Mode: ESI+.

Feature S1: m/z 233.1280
127.962:16 132.070:81 132.961:25 145.075:100[C9H9N2+ (C4H8O2 lost)] 146.086:74 147.085:15 157.076:15[C10H9N2+ (C3H8O2 lost)] 158.077:15 159.097:15 171.092:21[C11H11N2+ (C2H6O2 lost)] 186.069:23 187.124:41[C12H15N2+ (CH2O2 lost)] 215.125:28 215.156:60
Call: Tentatively Pirmagrel, O=C(O)CCCCCc1cccc2cncn12 (C13H16N2O2, [M+H]+). tR 2.7 min.
Chance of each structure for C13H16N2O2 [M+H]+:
  Pirmagrel, O=C(O)CCCCCc1cccc2cncn12: 62%
  something else: 38%

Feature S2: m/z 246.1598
122.049:8 131.061:19[C8H7N2+] 132.069:44 133.073:18 141.850:9 145.077:13[C9H9N2+] 157.080:9 199.120:12 201.141:53 211.124:12[C14H15N2+ (H2O + NH3 lost)] 228.984:9 229.134:100[C14H17N2O+ (NH3 lost)] 230.133:15 246.163:39[C14H20N3O+ (precursor)]
Call: Tentative composition C14H20N3O+. A better scan would help confirm this. tR 2.5 min.
Chance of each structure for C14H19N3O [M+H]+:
  NC(=O)CCCCCCc1nc2ccccc2[nH]1 (in silico): 10%
  something else: 90%

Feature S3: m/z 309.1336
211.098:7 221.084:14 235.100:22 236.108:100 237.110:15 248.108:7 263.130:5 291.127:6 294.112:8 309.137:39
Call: Reads as metal adduct ion. tR 3.2 min.

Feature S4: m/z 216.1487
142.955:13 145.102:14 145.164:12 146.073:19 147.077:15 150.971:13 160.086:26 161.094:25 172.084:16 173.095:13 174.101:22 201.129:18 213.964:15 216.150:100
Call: Tentative composition C13H18N3+. tR 2.9 min.

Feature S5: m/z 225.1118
88.974:7 119.059:9[C7H7N2+] 125.072:8 127.055:7[C10H7+ (C3H6N4 lost)] 131.060:8[C8H7N2+ (C5H6N2 lost)] 132.068:9 142.054:8 155.059:8[C10H7N2+ (C3H6N2 lost)] 181.080:13 182.076:8 196.085:21[C12H10N3+ (CH3N lost)] 207.084:8 208.088:100[C13H10N3+ (NH3 lost)] 209.092:14
Call: Tentative composition C13H13N4+. tR 2.6 min.

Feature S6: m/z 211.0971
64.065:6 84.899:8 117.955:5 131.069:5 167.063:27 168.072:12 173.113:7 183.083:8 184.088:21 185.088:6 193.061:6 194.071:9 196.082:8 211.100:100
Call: Ion formula C12H11N4+; adduct and structure open. A better scan would help confirm this. tR 2.9 min.

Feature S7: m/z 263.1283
119.060:18[C7H7N2+] 132.069:5 145.077:100[C9H9N2+] 146.080:5 263.130:32[C16H15N4+ (precursor)]
Call: Tentative composition C16H15N4+. A better scan would help confirm this. tR 2.8 min.
Chance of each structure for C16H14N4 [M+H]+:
  2-[2-(1H-benzimidazol-2-yl)ethyl]-1H-benzimidazole, c1ccc2[nH]c(CCc3nc4ccccc4[nH]3)nc2c1: 27%
  something else: 73%

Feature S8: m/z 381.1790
145.077:42[C9H9N2+] 146.083:27 171.093:100[C11H11N2+] 211.099:80 212.097:44 235.097:24[C13H15O4+] 236.107:90[C16H14NO+] 237.114:61[C13H17O4+] 246.103:24 249.115:25 263.132:57 364.156:31[C22H22NO4+ (NH3 lost)] 366.158:29 381.180:61[C22H25N2O4+ (precursor)]
Call: Tentative composition C22H25N2O4+. tR 3.0 min.

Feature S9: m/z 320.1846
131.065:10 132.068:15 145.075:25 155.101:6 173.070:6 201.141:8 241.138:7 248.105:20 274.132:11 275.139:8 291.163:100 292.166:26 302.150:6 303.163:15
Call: Not annotated. tR 2.9 min.

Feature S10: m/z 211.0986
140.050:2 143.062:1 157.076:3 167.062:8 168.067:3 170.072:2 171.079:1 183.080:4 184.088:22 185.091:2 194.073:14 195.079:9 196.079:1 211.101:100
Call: Losses from the precursor: NH3 to 194.073, HCN to 184.088. Formula candidates: C12H11N4+ (88% of fragment height); C11H16ClN2+ (79% of fragment height). The first would be C12H10N4 as [M+H]+. If C12H11N4+: peaks explained: 194.073 C12H8N3+, 184.088 C11H10N3+, 170.072 C10H8N3+, 167.062 C11H7N2+, 157.076 C10H9N2+, 143.062 C9H7N2+, 140.050 C10H6N+. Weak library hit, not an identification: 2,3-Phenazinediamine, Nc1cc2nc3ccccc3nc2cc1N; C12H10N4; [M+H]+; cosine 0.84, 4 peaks. tR 2.9 min.

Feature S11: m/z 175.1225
99.962:3 103.896:3 105.966:3 131.061:30[C8H7N2+ (C3H8 lost)] 132.068:100 133.074:19 133.841:3 134.082:6 157.080:5 175.124:78[C11H15N2+ (precursor)]
Call: C11H15N2+; most likely C11H14N2 as [M+H]+. No structure assigned. A better scan would help confirm this. tR 2.6 min.
Chance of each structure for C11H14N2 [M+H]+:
  2-Butyl-1H-benzimidazole, CCCCc1nc2ccccc2[nH]1: 39%
  something else: 61%

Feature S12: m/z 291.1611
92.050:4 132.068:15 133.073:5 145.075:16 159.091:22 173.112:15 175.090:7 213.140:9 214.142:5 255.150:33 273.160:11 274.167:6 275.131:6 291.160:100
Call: Tentative composition C18H19N4+. tR 2.5 min.

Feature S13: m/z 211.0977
131.060:6[C8H7N2+ (C4H4N2 lost)] 140.050:3[C10H6N+ (C2H5N3 lost)] 157.077:8[C10H9N2+ (C2H2N2 lost)] 167.062:15[C11H7N2+ (CH4N2 lost)] 168.067:7 169.072:3 170.073:4[C10H8N3+ (C2H3N lost)] 183.080:11 184.089:38[C11H10N3+ (HCN lost)] 185.074:8 194.073:14[C12H8N3+ (NH3 lost)] 195.079:10 209.109:5 211.100:100[C12H11N4+ (precursor)]
Call: Tentatively 2,3-Phenazinediamine, Nc1cc2nc3ccccc3nc2cc1N or a related isomer (C12H10N4, [M+H]+). Class: Diazanaphthalenes. tR 3.2 min.
Chance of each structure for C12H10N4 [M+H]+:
  2,3-Phenazinediamine, Nc1cc2nc3ccccc3nc2cc1N: 46%
  phenazine-2,8-diamine, Nc1ccc2nc3ccc(N)cc3nc2c1: 5%
  phenazine-2,7-diamine, Nc1ccc2nc3cc(N)ccc3nc2c1: 5%
  phenazine-1,3-diamine, Nc1cc(N)c2nc3ccccc3nc2c1: 3%
  something else: 41%

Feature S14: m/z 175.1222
98.978:8 103.933:9 104.972:6 114.949:6 119.059:7[C7H7N2+ (C4H8 lost)] 129.085:6 131.061:30[C8H7N2+ (C3H8 lost)] 132.069:95 133.072:26 142.078:7 143.964:7 145.072:8 159.092:12[C10H11N2+ (CH4 lost)] 175.125:100[C11H15N2+ (precursor)]
Call: C11H15N2+; most likely C11H14N2 as [M+H]+. No structure assigned. A better scan would help confirm this. tR 2.7 min.
Chance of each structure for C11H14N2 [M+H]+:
  2-Butyl-1H-benzimidazole, CCCCc1nc2ccccc2[nH]1: 39%
  something else: 61%

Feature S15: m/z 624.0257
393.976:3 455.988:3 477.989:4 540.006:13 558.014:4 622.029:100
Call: Reads as inorganic or metal-containing ion. A better scan would help confirm this. tR 3.2 min.

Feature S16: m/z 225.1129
77.888:5 118.074:6 129.065:6 131.058:9 132.055:9[C7H6N3+ (C6H7N lost)] 171.088:6 181.078:22[C12H9N2+ (CH4N2 lost)] 182.087:5 198.105:8[C12H12N3+ (HCN lost)] 207.076:11 208.088:58[C13H10N3+ (NH3 lost)] 209.094:14 210.099:6 225.115:100[C13H13N4+ (precursor)]
Call: Tentative composition C13H13N4+. tR 2.5 min.

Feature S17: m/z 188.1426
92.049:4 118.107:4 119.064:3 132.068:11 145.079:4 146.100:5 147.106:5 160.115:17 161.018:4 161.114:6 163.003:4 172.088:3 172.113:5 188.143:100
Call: Tentative composition C13H18N+. tR 3.0 min.

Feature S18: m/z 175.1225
119.060:5[C7H7N2+ (piece *c1nc2ccccc2[nH]1)] 131.061:28[C8H7N2+ (C3H8 lost)] 132.069:100 133.072:12 145.077:14[C9H9N2+ (C2H6 lost)] 146.084:4 175.124:57[C11H15N2+ (precursor)]
Call: Likely 2-Butyl-1H-benzimidazole, CCCCc1nc2ccccc2[nH]1 (C11H14N2, [M+H]+). tR 2.8 min.
Chance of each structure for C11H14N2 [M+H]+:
  2-Butyl-1H-benzimidazole, CCCCc1nc2ccccc2[nH]1: 81%
  something else: 19%

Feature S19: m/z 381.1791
145.074:47[C9H9N2+] 171.092:48[C11H11N2+] 211.102:55 212.113:18 235.096:37[C13H15O4+] 236.108:100[C16H14NO+] 237.112:55[C13H17O4+] 246.103:45 249.116:19 250.113:17 263.129:42[C15H19O4+] 350.134:20 364.150:21[C22H22NO4+ (NH3 lost)] 381.183:34[C22H25N2O4+ (precursor)]
Call: Tentative composition C22H25N2O4+. tR 3.0 min.

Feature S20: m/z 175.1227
119.061:6[C7H7N2+ (piece *c1nc2ccccc2[nH]1)] 131.061:32[C8H7N2+ (C3H8 lost)] 132.069:100 133.072:10 145.077:10[C9H9N2+ (C2H6 lost)] 175.124:52[C11H15N2+ (precursor)]
Call: Likely 2-Butyl-1H-benzimidazole, CCCCc1nc2ccccc2[nH]1 (C11H14N2, [M+H]+). tR 2.8 min.
Chance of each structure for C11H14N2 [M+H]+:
  2-Butyl-1H-benzimidazole, CCCCc1nc2ccccc2[nH]1: 81%
  something else: 19%

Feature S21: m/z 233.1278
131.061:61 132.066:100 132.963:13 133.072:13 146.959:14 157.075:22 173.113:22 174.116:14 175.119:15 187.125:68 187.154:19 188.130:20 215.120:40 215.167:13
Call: Tentative composition C13H17N2O2+. Some main peaks are unassigned, so the spectrum may be mixed. tR 2.7 min.

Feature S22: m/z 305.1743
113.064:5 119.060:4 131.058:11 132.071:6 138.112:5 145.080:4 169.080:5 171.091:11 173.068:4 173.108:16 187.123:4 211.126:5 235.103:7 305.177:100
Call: Unassigned. tR 2.7 min.

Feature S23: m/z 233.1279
131.061:16[C8H7N2+] 132.069:100 145.076:19[C9H9N2+ (C4H8O2 lost)] 146.087:5 158.083:9 159.093:14[C10H11N2+ (C3H6O2 lost)] 171.095:10 173.109:9[C11H13N2+ (C2H4O2 lost)] 187.092:7 187.124:98[C12H15N2+ (CH2O2 lost)] 188.127:11 215.118:84[C13H15N2O+ (H2O lost)] 216.123:9 233.130:10[C13H17N2O2+ (precursor)]
Call: Tentatively Pirmagrel, O=C(O)CCCCCc1cccc2cncn12 or a related isomer (C13H16N2O2, [M+H]+). tR 2.6 min.
Chance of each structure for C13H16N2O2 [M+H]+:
  Pirmagrel, O=C(O)CCCCCc1cccc2cncn12: 32%
  something else: 68%

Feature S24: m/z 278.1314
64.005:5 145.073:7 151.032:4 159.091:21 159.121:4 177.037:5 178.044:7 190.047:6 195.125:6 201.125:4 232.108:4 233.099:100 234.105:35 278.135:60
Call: Formula candidates: C14H20N3OS+ (66% of fragment height). tR 3.0 min.

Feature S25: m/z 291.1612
131.060:22[C8H7N2+] 132.069:20 145.076:17[C9H9N2+] 159.093:20[C10H11N2+] 173.106:12[C11H13N2+] 175.081:7 183.095:6 197.105:13[C13H13N2+ (C5H6N2 lost)] 213.143:17 255.151:41 256.149:6 273.162:11 275.127:6[C17H15N4+ (CH4 lost)] 291.162:100[C18H19N4+ (precursor)]
Call: Tentative composition C18H19N4+. A better scan would help confirm this. tR 2.5 min.
Chance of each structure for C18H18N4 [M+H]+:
  2-[4-(1H-benzimidazol-2-yl)butyl]-1H-benzimidazole, c1ccc2[nH]c(CCCCc3nc4ccccc4[nH]3)nc2c1: 20%
  CC(Cc1nc2ccccc2[nH]1)Cc1nc2ccccc2[nH]1: 3%
  something else: 77%

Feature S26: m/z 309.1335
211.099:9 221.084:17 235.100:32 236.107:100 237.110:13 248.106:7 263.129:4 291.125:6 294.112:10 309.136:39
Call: Reads as metal adduct ion. tR 3.2 min.

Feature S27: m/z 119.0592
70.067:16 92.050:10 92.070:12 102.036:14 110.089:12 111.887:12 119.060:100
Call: Tentative composition C7H7N2+. A better scan would help confirm this. tR 2.6 min.

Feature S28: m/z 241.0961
98.975:6 169.076:24[C11H9N2+ (C3H4O2 lost)] 170.084:4 197.075:4 198.081:35 199.082:9 226.075:100 227.078:15 235.092:3 241.098:48[C14H13N2O2+ (precursor)]
Call: C14H13N2O2+; most likely C14H12N2O2 as [M+H]+. No structure assigned. A better scan would help confirm this. tR 3.2 min.

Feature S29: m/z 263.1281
113.061:7 118.968:6 124.005:6 131.056:6 132.080:7[C9H10N+] 144.965:7 145.032:6 145.075:100[C9H9N2+] 146.078:19 187.123:7 226.990:7 228.121:7 235.114:7 263.127:20[C16H15N4+ (precursor)]
Call: Tentatively 2-[2-(1H-benzimidazol-2-yl)ethyl]-1H-benzimidazole, c1ccc2[nH]c(CCc3nc4ccccc4[nH]3)nc2c1 (C16H14N4, [M+H]+). tR 2.5 min.
Chance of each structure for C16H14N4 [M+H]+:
  2-[2-(1H-benzimidazol-2-yl)ethyl]-1H-benzimidazole, c1ccc2[nH]c(CCc3nc4ccccc4[nH]3)nc2c1: 69%
  something else: 31%

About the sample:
Instrument: impact
Method: injection 20 uL
Material: sea surface water
Extract: carbon solid-phase filter
Data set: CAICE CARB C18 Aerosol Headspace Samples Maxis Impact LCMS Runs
